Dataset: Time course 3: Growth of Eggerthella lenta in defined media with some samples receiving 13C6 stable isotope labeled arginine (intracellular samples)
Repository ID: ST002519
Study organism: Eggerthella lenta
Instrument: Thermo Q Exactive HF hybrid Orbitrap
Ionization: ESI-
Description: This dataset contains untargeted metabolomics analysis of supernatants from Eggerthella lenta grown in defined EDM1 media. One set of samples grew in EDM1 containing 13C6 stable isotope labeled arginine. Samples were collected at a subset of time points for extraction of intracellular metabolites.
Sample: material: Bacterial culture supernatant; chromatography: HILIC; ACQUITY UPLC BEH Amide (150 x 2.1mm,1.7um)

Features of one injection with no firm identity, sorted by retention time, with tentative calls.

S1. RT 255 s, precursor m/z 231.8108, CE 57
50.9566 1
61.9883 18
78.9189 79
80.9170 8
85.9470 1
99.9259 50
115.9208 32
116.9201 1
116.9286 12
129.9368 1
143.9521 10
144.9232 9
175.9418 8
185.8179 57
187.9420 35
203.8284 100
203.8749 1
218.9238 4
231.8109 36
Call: Likely inorganic or metal-containing ion. Estimated probability 0.80. The spectrum may be mixed.

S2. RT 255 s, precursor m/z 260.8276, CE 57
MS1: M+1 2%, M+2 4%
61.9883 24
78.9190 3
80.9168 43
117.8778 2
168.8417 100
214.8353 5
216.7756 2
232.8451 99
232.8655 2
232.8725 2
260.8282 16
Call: Likely inorganic or metal-containing ion. Estimated probability 0.80.

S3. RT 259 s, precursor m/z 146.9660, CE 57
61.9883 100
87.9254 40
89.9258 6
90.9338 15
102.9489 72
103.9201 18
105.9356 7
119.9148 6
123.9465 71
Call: Likely inorganic or metal-containing ion. Estimated probability 0.80. The spectrum may be mixed.
